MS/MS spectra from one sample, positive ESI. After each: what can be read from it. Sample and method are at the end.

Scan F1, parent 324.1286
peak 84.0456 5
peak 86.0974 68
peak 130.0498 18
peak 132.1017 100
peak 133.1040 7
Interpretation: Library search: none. Formula candidates: C16H22NO4S+, score 0.14. By mass alone: 130.0498 C5H8NO3+, 86.0974 C5H12N+. Often a marker: 86.0974 (leucine or isoleucine immonium); isomers are possible. tR 29 s.

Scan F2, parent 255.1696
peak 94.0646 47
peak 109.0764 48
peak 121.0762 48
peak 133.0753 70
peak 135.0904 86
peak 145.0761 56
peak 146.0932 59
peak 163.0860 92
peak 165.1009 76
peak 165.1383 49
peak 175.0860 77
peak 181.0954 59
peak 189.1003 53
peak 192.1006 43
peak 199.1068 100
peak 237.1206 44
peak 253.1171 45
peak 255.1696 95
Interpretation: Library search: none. Formula candidates: C13H23N2O3+, score 0.36. Precursor loses C4H8 to 199.1068. By mass alone: 165.1383 C10H17N2+, 109.0764 C6H9N2+, 94.0646 C6H8N+. tR 42 s.

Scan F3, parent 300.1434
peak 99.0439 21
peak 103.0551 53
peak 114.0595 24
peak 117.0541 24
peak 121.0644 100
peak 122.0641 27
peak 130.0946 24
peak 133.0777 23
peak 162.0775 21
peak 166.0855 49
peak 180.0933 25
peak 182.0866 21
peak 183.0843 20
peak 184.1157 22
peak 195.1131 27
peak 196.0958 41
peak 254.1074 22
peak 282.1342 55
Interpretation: Best ion formula, uncertain: C14H22NO6+. tR 60 s.

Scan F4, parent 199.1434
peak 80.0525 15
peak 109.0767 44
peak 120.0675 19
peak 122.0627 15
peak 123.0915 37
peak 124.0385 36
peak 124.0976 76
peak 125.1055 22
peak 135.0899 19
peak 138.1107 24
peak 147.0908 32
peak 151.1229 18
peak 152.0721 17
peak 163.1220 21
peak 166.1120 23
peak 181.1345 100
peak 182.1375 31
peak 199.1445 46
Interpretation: The ion is C10H19N2O2+. This scan alone may not settle the call. Much of the strong signal is not assigned to this ion. tR 75 s.

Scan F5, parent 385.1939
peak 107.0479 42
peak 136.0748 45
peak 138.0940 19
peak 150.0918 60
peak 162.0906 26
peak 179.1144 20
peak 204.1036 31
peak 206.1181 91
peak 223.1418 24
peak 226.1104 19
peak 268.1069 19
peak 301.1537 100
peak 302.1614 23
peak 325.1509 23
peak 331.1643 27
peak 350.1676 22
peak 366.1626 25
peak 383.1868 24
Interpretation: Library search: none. No confident formula. Precursor loses C6H10O5 to 223.1418. By mass alone: 150.0918 C9H12NO+. tR 97 s.

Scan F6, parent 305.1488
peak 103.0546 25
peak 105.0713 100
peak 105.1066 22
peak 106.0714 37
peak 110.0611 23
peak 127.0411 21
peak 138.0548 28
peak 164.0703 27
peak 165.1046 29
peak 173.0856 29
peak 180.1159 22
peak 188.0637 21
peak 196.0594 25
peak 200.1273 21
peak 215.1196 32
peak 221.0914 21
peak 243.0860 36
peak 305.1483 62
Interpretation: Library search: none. No confident formula. By mass alone: 103.0546 C8H7+. tR 98 s.

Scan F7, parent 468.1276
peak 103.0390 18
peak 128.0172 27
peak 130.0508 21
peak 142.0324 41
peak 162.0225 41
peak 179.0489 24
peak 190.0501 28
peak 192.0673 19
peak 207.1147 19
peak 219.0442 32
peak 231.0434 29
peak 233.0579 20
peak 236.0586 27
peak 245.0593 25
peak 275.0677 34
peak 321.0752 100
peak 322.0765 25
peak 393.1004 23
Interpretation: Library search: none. No confident formula. By mass alone: 103.0390 C4H7O3+. tR 115 s.

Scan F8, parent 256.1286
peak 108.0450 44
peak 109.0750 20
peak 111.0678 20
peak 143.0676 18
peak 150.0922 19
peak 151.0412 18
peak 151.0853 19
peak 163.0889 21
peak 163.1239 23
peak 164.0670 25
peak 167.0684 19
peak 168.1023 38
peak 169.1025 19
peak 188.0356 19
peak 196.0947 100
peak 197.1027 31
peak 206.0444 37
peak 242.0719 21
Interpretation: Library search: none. No confident formula. By mass alone: 150.0922 C9H12NO+, 108.0450 C6H6NO+. tR 137 s.

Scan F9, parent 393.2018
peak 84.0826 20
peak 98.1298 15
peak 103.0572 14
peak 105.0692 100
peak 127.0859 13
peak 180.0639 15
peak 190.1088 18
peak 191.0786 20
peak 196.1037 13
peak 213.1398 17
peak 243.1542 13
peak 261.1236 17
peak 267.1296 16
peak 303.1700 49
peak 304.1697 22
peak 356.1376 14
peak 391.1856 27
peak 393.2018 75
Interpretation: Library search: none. No confident formula. Precursor loses C6H12O6 to 213.1398. By mass alone: 105.0692 C8H9+. tR 150 s.

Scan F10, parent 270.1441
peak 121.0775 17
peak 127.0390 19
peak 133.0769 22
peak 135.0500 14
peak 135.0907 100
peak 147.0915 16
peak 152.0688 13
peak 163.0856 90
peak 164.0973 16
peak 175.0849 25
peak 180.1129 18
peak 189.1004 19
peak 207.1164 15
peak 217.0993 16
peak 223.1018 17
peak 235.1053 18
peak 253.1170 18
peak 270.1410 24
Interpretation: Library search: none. Formula candidates: C12H20N3O4+, score 0.83. The first would be C12H19N3O4 as [M+H]+. If C12H20N3O4+: peaks explained: 253.1170 C12H17N2O4+, 235.1053 C12H15N2O3+, 189.1004 C11H13N2O+, 180.1129 C9H14N3O+, 175.0849 C10H11N2O+, 163.0856 C9H11N2O+, 147.0915 C9H11N2+, 135.0907 C8H11N2+, 133.0769 C8H9N2+, 127.0390 C6H7O3+. Precursor loses NH3 to 253.1170, H2O + NH3 to 235.1053. tR 153 s.

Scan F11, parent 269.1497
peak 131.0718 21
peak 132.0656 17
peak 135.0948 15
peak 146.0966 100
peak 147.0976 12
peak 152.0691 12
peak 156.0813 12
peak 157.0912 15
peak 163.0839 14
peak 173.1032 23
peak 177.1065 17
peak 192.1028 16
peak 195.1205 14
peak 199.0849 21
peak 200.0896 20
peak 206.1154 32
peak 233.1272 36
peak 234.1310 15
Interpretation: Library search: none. Formula candidates: C13H21N2O4+, score 0.31. Precursor loses 2 H2O to 233.1272. By mass alone: 146.0966 C10H12N+, 132.0656 C5H10NO3+. tR 162 s.

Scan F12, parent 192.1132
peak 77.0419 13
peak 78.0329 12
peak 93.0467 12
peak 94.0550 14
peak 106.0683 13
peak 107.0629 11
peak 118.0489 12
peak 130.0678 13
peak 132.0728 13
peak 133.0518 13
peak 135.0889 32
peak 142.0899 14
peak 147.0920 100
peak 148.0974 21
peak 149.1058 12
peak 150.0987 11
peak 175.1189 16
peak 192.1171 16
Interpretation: Best ion formula, uncertain: C10H14N3O+. Much of the strong signal is not assigned to this ion. tR 169 s.

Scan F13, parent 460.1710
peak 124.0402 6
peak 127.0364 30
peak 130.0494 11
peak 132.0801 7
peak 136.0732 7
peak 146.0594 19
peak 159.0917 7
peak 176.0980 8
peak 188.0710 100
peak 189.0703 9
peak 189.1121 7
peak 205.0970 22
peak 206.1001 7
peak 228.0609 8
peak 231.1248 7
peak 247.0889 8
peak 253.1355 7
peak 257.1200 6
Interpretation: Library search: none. No confident formula. By mass alone: 132.0801 C9H10N+, 130.0494 C5H8NO3+, 124.0402 C6H6NO2+. tR 181 s.

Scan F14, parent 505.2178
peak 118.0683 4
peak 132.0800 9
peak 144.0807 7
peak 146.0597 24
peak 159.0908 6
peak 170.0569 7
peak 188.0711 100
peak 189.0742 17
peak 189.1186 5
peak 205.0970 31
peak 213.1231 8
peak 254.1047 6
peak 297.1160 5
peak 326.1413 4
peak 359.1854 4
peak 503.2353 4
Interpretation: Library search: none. No confident formula. By mass alone: 159.0908 C10H11N2+, 144.0807 C10H10N+, 132.0800 C9H10N+. tR 183 s.

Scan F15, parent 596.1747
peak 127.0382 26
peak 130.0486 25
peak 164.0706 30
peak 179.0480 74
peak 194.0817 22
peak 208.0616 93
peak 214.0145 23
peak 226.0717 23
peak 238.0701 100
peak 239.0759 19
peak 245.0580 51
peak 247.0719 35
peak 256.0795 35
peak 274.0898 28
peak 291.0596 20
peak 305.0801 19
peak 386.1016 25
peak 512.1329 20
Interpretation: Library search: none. No confident formula. tR 196 s.

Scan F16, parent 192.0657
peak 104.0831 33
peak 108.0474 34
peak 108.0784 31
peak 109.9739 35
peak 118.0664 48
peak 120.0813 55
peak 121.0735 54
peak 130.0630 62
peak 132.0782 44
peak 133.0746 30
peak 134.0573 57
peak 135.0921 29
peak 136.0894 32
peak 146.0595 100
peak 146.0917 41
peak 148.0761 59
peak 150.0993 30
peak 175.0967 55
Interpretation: Ion C10H10NO3+, likely [M+H]+ of C10H9NO3; structure open. Much of the strong signal is not assigned to this ion. tR 205 s.

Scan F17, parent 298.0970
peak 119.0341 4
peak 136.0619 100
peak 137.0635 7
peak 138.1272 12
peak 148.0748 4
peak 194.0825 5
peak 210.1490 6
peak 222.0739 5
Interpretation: [M+H]+ of C11H15N5O3S; best candidate, uncertain: 5'-methylthioadenosine, CSCC1OC(n2cnc3c(N)ncnc32)C(O)C1O. tR 225 s.
Ranked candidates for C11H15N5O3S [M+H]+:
- 0.69 5'-methylthioadenosine, CSCC1OC(n2cnc3c(N)ncnc32)C(O)C1O
- 0.31 other
Fragment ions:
- 119.0341: C5H3N4+
- 136.0619: C5H6N5+
- 138.1272: C9H16N+
- 148.0748: C9H10NO+

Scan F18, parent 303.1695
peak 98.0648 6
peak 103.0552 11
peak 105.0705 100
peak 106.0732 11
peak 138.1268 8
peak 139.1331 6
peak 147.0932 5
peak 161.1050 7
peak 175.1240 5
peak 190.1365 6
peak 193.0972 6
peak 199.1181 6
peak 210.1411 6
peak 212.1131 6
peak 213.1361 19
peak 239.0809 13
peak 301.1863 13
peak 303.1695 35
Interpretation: Ion C17H23N2O3+, likely [M+H]+ of C17H22N2O3; structure open. This scan alone may not settle the call. tR 225 s.
Fragment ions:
- 103.0552: C8H7+
- 105.0705: C8H9+
- 138.1268: C9H16N+
- 193.0972: C10H13N2O2+
- 303.1695: C17H23N2O3+ (precursor)

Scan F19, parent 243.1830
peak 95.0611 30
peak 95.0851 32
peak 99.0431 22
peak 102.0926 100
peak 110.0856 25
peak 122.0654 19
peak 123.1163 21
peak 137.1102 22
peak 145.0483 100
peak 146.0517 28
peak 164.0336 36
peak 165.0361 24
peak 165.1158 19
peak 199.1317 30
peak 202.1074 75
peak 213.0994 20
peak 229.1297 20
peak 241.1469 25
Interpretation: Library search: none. No confident formula. By mass alone: 123.1163 C9H15+, 95.0851 C7H11+, 95.0611 C5H7N2+. tR 227 s.

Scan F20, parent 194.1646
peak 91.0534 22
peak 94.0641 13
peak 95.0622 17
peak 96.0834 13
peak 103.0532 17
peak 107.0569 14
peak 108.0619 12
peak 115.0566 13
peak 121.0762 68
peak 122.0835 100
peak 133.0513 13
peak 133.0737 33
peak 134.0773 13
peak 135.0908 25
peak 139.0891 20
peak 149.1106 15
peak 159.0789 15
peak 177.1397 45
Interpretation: Best ion formula, uncertain: C11H20N3+. tR 232 s.

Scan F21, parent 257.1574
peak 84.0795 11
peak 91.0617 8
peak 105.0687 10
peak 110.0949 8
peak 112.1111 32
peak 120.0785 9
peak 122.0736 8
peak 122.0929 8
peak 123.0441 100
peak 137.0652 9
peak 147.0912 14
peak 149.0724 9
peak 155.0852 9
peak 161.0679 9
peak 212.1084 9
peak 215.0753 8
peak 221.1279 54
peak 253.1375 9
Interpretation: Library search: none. No confident formula. By mass alone: 84.0795 C5H10N+. tR 234 s.

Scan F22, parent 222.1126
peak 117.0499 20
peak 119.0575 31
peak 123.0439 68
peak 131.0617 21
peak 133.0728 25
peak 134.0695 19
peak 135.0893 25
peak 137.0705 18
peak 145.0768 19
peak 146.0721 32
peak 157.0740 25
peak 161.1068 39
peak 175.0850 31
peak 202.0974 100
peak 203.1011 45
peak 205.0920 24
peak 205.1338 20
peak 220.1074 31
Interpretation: Ion C12H16NO3+, likely [M+H]+ of C12H15NO3; structure open. Much of the strong signal is not assigned to this ion. tR 236 s.

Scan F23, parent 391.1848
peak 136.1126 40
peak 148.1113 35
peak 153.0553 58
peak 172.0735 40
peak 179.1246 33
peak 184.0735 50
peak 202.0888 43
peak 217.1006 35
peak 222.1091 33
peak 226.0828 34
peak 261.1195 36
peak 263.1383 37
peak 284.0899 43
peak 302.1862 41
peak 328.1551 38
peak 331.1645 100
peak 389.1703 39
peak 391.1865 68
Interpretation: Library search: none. No confident formula. Precursor loses C2H4O2 to 331.1645. By mass alone: 148.1113 C10H14N+, 136.1126 C9H14N+. tR 239 s.

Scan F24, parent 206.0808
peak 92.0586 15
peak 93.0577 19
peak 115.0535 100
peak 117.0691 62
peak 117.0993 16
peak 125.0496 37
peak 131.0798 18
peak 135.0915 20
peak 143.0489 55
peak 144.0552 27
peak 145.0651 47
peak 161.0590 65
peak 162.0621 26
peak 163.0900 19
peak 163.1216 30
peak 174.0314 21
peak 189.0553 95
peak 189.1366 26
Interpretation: Ion C11H12NO3+, likely [M+H]+ of C11H11NO3; structure open. tR 241 s.
Fragment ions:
- 93.0577: C6H7N+•
- 115.0535: C9H7+
- 117.0691: C9H9+
- 143.0489: C10H7O+
- 145.0651: C10H9O+
- 161.0590: C10H9O2+
- 174.0314: C10H6O3+•
- 189.0553: C11H9O3+

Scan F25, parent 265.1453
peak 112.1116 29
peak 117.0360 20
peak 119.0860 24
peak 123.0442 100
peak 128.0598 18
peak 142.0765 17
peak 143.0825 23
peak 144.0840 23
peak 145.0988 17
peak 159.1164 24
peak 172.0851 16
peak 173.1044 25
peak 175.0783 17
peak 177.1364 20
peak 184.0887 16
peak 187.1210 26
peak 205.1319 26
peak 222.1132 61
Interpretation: Best ion formula, uncertain: C15H21O4+. This scan alone may not settle the call. Much of the strong signal is not assigned to this ion. tR 242 s.

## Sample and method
Organism or sample type: Solanum tuberosum
Instrument: maXis Impact
Study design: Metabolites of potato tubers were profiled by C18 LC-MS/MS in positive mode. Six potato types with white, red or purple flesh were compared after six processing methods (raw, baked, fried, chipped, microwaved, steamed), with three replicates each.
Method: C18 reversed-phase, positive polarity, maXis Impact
Strain: Russet Burbank
Treatment: Fries
Flesh color: White
Material: potato tuber
Data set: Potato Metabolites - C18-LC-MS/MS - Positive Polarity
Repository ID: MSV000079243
